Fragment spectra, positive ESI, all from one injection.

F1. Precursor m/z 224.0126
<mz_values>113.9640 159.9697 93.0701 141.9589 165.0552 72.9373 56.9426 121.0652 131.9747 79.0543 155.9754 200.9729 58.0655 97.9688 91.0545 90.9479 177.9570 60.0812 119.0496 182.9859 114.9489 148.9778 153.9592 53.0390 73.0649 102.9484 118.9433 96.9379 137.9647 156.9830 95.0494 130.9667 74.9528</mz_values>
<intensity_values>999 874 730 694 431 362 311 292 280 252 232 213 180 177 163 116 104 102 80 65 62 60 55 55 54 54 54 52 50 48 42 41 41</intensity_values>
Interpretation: Reads as inorganic or metal-containing ion. Estimated probability 0.80. tR 8.0 min.

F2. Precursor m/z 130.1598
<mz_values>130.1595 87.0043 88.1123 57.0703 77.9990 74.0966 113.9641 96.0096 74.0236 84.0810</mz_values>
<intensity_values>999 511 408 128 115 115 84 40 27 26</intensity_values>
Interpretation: Composition C8H20N+; not identified further. Possibly formed in the source. tR 8.0 min.

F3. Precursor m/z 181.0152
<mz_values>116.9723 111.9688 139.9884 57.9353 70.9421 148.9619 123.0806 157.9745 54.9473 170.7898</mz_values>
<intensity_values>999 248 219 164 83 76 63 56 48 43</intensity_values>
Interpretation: Reads as inorganic or metal-containing ion. Estimated probability 0.80. tR 8.0 min.

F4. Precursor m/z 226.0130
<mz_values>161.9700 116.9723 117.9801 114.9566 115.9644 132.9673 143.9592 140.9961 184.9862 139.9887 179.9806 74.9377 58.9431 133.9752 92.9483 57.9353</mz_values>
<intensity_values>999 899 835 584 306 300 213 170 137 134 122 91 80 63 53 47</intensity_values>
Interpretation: Reads as inorganic or metal-containing ion. Estimated probability 0.80. tR 8.0 min.

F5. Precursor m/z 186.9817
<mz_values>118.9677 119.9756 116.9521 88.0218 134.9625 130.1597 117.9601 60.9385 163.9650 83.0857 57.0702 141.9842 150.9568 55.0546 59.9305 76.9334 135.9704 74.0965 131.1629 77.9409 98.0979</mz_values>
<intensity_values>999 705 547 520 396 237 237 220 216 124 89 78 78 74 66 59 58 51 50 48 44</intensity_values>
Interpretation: Reads as inorganic or metal-containing ion. Estimated probability 0.80. tR 8.0 min.

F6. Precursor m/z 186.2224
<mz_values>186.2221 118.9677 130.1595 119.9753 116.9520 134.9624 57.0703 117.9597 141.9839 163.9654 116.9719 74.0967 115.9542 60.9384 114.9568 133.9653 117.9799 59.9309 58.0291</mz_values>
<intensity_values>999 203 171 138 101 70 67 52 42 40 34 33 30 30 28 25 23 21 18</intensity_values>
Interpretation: Composition C12H28N+; not identified further. tR 8.1 min.

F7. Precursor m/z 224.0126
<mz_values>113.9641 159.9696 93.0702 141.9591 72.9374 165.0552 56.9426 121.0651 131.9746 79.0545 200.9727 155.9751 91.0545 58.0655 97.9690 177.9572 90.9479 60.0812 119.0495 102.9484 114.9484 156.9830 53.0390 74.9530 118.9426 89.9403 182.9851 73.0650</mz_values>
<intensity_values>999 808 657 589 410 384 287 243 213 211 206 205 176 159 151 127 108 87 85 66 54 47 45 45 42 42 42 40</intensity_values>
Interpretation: Reads as inorganic or metal-containing ion. Estimated probability 0.80. tR 8.1 min.

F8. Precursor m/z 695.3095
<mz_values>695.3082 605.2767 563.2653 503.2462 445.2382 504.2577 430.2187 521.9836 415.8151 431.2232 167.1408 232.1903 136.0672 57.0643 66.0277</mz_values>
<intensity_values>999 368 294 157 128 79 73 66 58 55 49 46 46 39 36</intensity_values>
<ion>"C39H43N4O8+ precursor" "C36H37N4O5+ (loss of C3H6O3)" "" "" "" "" "" "" "" "" "" "C12H26NO3+" "" "" ""</ion>
Interpretation: C39H43N4O8+; most likely C39H42N4O8 as [M+H]+. No structure assigned. A better scan would help confirm this. Estimated probability 0.71. tR 8.1 min.
Structure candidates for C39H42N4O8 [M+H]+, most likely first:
  C=Cc1c(C)c2cc3[nH]c(cc4nc(cc5nc(cc1[nH]2)C(C)=C5CCC(=O)OC1OC(CO)C(O)C1O)C(CCC(=O)O)=C4C)c(C)c3C=C: 0.20
  something else: 0.80

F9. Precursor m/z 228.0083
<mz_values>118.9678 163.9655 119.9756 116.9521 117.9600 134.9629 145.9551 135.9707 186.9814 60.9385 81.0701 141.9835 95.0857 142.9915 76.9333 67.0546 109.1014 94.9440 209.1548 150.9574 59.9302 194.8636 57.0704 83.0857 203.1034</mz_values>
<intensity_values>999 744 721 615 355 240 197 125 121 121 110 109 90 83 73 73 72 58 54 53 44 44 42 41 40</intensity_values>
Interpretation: Reads as inorganic or metal-containing ion. Estimated probability 0.80. tR 8.1 min.

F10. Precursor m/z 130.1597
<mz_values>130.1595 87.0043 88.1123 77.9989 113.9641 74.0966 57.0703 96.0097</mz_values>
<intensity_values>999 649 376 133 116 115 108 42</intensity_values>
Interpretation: Composition C8H20N+; not identified further. Possibly formed in the source. tR 8.1 min.

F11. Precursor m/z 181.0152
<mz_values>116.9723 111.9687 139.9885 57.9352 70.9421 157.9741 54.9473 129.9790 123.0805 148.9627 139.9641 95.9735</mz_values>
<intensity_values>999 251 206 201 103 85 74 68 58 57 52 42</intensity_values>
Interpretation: Reads as inorganic or metal-containing ion. Estimated probability 0.80. tR 8.1 min.

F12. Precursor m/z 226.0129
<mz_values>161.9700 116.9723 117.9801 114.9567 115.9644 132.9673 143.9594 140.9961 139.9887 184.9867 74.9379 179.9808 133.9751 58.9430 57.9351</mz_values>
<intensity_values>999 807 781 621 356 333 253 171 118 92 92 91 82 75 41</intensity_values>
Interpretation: Reads as inorganic or metal-containing ion. Estimated probability 0.80. tR 8.1 min.

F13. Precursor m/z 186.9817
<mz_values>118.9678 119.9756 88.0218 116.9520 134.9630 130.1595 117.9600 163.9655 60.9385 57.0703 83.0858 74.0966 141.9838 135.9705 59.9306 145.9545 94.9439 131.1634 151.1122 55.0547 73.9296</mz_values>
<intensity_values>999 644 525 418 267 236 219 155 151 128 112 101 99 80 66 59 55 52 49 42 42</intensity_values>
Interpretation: Reads as inorganic or metal-containing ion. Estimated probability 0.80. tR 8.1 min.

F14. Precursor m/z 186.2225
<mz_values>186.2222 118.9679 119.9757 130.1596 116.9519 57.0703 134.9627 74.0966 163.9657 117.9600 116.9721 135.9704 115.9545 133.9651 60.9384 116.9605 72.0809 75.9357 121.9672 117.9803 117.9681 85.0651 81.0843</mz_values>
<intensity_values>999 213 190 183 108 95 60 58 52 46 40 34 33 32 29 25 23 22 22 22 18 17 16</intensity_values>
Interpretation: Composition C12H28N+; not identified further. tR 8.1 min.

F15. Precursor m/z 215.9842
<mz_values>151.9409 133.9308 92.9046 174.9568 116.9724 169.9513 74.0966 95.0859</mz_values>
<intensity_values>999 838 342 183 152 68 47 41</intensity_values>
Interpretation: Reads as inorganic or metal-containing ion. Estimated probability 0.80. tR 8.1 min.

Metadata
Organism: Mus musculus
MS platform: Q Exactive
Dataset: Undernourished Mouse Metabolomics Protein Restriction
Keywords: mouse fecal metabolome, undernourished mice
